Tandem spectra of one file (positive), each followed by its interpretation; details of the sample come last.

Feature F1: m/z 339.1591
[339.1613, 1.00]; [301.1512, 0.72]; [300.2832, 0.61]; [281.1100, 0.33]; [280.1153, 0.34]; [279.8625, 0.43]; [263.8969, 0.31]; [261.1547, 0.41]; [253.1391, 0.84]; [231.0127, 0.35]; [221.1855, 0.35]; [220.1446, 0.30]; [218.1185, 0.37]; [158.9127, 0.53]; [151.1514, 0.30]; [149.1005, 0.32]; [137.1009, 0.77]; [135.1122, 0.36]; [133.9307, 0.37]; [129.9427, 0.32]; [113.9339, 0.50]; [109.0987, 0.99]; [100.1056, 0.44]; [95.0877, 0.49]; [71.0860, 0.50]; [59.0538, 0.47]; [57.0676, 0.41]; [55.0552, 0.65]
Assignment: By mass alone: 135.1122 C5H15N2O2+, 71.0860 C5H11+. No confident formula. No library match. RT = 17.8 min

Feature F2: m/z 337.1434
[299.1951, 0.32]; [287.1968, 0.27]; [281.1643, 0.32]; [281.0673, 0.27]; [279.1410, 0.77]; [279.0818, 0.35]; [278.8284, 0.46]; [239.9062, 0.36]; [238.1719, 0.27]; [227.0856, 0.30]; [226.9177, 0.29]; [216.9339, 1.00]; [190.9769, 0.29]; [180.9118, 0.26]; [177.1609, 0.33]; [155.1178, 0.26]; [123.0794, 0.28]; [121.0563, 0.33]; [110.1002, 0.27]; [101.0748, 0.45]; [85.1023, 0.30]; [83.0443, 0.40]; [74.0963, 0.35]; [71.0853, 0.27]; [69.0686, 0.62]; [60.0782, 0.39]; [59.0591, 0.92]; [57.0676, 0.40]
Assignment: By mass alone: 155.1178 C8H15N2O+, 74.0963 C4H12N+, 71.0853 C5H11+. No confident formula. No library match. RT = 17.8 min

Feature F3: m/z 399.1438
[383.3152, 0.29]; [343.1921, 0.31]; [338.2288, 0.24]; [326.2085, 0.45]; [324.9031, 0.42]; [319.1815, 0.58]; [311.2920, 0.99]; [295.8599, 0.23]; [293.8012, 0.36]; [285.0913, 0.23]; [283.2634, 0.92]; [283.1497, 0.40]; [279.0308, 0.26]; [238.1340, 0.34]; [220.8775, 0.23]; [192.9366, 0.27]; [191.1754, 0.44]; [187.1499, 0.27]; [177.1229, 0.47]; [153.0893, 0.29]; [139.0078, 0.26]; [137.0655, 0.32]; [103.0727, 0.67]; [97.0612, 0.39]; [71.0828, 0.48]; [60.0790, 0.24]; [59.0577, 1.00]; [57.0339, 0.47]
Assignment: By mass alone: 57.0339 C3H5O+. No confident formula. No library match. RT = 17.9 min

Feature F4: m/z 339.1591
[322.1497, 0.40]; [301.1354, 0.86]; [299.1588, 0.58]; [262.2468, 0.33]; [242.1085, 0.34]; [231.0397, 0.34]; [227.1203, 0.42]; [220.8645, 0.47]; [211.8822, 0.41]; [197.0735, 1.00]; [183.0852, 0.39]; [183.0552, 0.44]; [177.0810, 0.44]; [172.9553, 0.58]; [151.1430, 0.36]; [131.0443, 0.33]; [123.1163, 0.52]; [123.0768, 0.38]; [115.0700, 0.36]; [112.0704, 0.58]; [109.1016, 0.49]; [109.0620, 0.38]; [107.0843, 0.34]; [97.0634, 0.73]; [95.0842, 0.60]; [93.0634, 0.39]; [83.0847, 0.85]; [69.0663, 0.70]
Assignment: Best ion formula, uncertain: C21H23O4+. A better scan would help confirm this. Some main peaks are unassigned, so the spectrum may be mixed. RT = 17.9 min

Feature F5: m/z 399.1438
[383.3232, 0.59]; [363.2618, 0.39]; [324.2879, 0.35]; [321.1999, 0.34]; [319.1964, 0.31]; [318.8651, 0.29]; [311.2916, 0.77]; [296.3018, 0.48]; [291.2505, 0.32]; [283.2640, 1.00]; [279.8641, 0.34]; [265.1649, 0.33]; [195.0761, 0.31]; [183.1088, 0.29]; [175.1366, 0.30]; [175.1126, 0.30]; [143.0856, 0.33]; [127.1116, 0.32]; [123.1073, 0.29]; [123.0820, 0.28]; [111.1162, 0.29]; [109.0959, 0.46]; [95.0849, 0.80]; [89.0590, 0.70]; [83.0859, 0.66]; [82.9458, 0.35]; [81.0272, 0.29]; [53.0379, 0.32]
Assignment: By mass alone: 143.0856 C11H11+, 111.1162 C8H15+, 95.0849 C7H11+, 89.0590 C4H9O2+, 83.0859 C6H11+, 53.0379 C4H5+. Often a marker: 89.0590 (polyethylene glycol unit); isomers are possible. No confident formula. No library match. RT = 17.9 min

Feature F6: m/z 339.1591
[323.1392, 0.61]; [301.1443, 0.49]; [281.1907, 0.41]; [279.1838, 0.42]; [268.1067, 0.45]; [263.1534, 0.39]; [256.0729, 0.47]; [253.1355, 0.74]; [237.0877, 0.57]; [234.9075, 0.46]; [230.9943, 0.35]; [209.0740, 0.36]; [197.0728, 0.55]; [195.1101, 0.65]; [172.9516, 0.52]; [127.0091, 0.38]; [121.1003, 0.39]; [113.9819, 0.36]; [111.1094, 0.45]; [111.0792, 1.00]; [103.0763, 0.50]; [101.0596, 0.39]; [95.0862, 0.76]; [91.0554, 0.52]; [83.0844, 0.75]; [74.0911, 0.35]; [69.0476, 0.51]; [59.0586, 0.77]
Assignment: Best ion formula, uncertain: C21H23O4+. A better scan would help confirm this. Some main peaks are unassigned, so the spectrum may be mixed. RT = 18.0 min

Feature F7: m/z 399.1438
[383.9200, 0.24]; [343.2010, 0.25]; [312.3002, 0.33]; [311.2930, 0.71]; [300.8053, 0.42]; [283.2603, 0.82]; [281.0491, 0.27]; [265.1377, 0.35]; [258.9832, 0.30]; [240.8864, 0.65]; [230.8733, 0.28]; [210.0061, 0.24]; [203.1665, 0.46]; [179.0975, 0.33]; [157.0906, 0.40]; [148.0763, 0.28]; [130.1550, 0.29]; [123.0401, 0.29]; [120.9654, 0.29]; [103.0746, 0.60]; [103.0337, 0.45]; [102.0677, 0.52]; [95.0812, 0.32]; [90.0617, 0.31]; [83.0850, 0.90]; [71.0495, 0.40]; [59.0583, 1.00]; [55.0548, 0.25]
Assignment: Best ion formula, uncertain: C22H23O7+. Some main peaks are unassigned, so the spectrum may be mixed. RT = 18.0 min

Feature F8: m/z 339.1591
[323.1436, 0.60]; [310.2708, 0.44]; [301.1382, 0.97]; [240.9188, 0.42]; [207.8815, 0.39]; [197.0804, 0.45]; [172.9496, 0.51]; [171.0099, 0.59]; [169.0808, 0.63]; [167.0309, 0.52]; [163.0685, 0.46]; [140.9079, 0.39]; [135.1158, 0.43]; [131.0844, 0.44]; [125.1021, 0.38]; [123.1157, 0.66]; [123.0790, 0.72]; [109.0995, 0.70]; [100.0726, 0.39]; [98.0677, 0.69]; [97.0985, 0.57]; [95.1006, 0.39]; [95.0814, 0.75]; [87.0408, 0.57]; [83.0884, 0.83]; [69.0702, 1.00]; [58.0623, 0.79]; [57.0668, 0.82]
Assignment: Best ion formula, uncertain: C21H23O4+. Some main peaks are unassigned, so the spectrum may be mixed. RT = 18.1 min

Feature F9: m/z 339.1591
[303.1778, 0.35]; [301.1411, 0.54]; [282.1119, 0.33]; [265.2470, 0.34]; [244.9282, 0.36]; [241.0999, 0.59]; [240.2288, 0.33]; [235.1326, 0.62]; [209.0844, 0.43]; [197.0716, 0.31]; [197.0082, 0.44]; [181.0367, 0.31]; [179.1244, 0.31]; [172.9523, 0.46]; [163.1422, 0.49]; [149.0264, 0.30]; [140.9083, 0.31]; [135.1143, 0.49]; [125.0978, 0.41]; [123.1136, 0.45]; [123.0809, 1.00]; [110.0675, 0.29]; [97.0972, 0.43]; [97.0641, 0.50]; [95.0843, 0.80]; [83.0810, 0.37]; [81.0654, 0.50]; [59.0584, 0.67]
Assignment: Best ion formula, uncertain: C21H23O4+. Some main peaks are unassigned, so the spectrum may be mixed. RT = 18.1 min

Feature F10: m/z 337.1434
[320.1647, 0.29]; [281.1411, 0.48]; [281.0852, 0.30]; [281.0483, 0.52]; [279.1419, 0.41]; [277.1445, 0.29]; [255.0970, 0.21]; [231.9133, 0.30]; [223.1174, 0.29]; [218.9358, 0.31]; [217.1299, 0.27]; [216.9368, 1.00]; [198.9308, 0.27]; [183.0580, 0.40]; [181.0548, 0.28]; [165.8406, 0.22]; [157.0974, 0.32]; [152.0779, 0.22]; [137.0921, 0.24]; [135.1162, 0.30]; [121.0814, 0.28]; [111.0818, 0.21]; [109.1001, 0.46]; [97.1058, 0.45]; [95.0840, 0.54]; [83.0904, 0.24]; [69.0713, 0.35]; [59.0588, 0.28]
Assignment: Best ion formula, uncertain: C21H21O4+. Some main peaks are unassigned, so the spectrum may be mixed. RT = 18.1 min

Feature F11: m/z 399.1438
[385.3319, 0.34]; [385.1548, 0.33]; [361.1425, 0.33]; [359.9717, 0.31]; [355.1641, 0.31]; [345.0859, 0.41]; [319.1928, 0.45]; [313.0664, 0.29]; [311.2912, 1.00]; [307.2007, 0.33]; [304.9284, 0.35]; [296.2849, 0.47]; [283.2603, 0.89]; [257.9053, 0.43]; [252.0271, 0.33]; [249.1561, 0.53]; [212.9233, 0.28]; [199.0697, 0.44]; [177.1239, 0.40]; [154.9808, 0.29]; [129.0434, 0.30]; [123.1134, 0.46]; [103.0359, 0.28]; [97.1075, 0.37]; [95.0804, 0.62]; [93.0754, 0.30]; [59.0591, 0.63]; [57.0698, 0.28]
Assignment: By mass alone: 57.0698 C4H9+. No confident formula. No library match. RT = 18.2 min

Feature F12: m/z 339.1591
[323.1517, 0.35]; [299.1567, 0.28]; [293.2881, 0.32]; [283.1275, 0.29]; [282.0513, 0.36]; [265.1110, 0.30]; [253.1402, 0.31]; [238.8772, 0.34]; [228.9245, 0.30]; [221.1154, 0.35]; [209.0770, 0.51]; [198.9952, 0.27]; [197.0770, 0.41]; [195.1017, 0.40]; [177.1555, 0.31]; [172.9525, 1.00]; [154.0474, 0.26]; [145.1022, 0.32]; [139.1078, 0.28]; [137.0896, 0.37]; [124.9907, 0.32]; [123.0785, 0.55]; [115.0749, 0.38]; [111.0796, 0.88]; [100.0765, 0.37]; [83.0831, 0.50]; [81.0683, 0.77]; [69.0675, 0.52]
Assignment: Best ion formula, uncertain: C21H23O4+. A better scan would help confirm this. Some main peaks are unassigned, so the spectrum may be mixed. RT = 18.2 min

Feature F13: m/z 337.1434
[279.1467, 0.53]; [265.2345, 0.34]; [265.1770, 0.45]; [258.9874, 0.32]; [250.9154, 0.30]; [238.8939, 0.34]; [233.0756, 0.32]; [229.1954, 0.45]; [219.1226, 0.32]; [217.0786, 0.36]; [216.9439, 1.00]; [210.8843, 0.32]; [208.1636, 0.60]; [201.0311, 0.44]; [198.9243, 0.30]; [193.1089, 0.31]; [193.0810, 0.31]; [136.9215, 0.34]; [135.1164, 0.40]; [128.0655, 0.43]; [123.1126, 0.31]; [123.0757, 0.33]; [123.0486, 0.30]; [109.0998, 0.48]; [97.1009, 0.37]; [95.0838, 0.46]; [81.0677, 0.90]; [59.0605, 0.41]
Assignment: By mass alone: 135.1164 C10H15+, 97.1009 C7H13+, 59.0605 C2H7N2+. No confident formula. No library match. RT = 18.2 min

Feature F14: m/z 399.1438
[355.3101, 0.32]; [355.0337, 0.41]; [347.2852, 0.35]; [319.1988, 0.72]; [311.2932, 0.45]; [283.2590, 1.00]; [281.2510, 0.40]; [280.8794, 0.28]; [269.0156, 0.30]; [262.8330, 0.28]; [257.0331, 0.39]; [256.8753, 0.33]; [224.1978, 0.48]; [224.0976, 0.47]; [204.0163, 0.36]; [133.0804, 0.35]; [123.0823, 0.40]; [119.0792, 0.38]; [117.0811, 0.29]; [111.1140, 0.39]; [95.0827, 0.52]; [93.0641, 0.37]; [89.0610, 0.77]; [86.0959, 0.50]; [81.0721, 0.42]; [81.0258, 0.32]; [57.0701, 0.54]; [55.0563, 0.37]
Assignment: By mass alone: 86.0959 C5H12N+, 57.0701 C4H9+. Often a marker: 86.0959 (leucine or isoleucine immonium); isomers are possible. No confident formula. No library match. RT = 18.2 min

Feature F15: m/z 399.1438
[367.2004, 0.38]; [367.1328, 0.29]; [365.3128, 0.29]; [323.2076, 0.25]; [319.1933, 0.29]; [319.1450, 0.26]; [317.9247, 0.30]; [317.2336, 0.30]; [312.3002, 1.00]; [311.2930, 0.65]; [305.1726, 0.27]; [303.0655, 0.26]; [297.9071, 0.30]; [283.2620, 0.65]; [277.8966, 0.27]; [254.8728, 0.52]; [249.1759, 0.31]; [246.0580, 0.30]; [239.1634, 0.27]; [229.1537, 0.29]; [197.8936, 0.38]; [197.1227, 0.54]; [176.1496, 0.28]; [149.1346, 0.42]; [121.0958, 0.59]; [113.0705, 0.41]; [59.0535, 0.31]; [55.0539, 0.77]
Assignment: By mass alone: 121.0958 C4H13N2O2+, 113.0705 C5H9N2O+, 55.0539 C4H7+. No confident formula. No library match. RT = 18.3 min

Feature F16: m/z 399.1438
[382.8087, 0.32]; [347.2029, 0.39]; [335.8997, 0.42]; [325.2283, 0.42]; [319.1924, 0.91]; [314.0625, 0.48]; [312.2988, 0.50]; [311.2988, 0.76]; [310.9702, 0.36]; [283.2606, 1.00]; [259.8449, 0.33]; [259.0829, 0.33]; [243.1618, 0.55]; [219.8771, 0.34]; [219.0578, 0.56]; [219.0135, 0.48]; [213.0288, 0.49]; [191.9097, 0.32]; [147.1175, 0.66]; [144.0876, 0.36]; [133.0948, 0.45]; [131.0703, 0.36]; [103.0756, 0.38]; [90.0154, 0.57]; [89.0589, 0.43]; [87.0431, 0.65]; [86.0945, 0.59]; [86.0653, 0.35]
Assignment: By mass alone: 131.0703 C6H11O3+, 103.0756 C5H11O2+, 89.0589 C4H9O2+, 87.0431 C4H7O2+. Often a marker: 89.0589 (polyethylene glycol unit); isomers are possible. No confident formula. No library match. RT = 18.3 min

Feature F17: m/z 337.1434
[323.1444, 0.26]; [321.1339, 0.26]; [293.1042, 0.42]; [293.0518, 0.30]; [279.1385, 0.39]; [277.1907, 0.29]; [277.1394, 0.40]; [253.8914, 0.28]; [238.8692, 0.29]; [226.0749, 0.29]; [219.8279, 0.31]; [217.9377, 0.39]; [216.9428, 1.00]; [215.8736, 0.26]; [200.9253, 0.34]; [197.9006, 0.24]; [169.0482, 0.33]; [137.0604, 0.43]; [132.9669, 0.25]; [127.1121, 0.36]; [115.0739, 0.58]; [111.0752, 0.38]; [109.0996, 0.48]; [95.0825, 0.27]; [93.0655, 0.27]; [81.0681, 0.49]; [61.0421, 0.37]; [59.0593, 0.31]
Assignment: By mass alone: 127.1121 C8H15O+, 59.0593 C2H7N2+. No confident formula. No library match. RT = 18.4 min

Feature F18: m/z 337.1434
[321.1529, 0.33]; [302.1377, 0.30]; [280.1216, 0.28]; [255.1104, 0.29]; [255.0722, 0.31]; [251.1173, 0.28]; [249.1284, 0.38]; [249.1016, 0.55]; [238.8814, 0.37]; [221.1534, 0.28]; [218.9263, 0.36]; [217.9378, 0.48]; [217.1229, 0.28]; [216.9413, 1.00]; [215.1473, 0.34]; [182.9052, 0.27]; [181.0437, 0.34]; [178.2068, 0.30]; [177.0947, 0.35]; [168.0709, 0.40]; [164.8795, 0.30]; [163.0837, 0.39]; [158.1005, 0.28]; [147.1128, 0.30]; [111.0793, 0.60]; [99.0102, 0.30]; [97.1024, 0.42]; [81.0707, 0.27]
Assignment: No confident formula. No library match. RT = 18.5 min

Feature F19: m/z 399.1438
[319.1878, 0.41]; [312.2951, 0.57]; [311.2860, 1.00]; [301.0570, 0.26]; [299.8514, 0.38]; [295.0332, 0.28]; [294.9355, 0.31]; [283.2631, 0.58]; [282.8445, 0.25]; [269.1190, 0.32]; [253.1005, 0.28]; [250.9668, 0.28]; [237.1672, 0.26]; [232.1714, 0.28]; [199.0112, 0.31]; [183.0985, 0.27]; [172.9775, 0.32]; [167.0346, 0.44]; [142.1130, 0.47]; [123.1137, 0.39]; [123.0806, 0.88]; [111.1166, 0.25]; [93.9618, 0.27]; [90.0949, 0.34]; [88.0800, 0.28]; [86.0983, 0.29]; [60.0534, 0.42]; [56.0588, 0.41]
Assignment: Losses from the precursor: SO3 to 319.1878. By mass alone: 111.1166 C8H15+. No confident formula. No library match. RT = 18.5 min

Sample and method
Source: Homo sapiens
MS platform: 6520 Quadrupole Time-of-Flight LC/MS
Study design: In vitro metabolism of curcumin by human liver microsomes, analysed by LC-MS to detect curcumin metabolites.
Preparation in this study: Curcumin incubated with human liver microsomes in vitro; analysed by LC-QTOF MS on an Agilent 6520.
This injection: treatment: curcumin; setting: in vitro incubation; material: human liver microsomes
Data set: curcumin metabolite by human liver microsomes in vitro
